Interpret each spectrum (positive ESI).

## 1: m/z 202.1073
63.4448/4.6, 67.1697/3.9, 80.7267/4.2, 85.4609/4.7, 99.5488/5.0, 114.0912/19.1 = C6H12NO+ loss of C3H4O3, 129.7603/4.6, 129.7699/4.9, 131.4909/4.9, 156.1018/100.0 = C8H14NO2+ loss of CH2O2, 202.1075/32.9 = C9H16NO4+ precursor
Result: Likely formula C9H15NO4 ([M+H]+, ion C9H16NO4+). Confidence 0.98. Eluted at 2.5 min.

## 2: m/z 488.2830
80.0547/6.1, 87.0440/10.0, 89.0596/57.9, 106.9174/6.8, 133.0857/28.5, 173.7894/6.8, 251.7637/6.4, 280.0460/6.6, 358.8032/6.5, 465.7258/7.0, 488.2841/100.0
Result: Fragments with one fitting formula: 133.0857 C6H13O3+, 89.0596 C4H9O2+, 87.0440 C4H7O2+. Formula: undetermined. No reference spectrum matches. Eluted at 3.5 min.

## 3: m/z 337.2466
50.9266/4.9, 86.1126/6.0, 125.1109/6.6, 126.0525/49.5 = C4H9NNaO2+, 130.0645/9.4 = C9H8N+, 133.1011/25.9 = C10H13+, 157.1013/6.5 = C12H13+ loss of C5H21N2NaO3, 212.2004/37.2 = C13H26NO+ loss of C4H8NNaO2, 223.8432/7.3, 234.1826/31.7 = C13H25NNaO+ loss of C4H9NO2, 237.2993/6.7, 279.2402/48.6 = C15H32N2NaO+ loss of C2H2O2, 320.2214/56.7, 337.2466/100.0 = C17H34N2NaO3+ precursor
Result: Tentative composition C17H34N2NaO3+. Confidence 0.84. Eluted at 4.2 min.

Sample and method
Species: Homo sapiens
Mass spectrometer: Q Exactive
Study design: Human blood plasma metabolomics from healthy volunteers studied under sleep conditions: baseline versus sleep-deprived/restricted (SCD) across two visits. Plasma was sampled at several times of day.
Material: blood plasma
Extract: methanol-water (4:1)
Clinical group: healthy baseline
Time: Visit2
Method: C18 positive mode Q Exactive
Sampling clock time: 8:05
Data set: ONR Primary - Human-Plasma
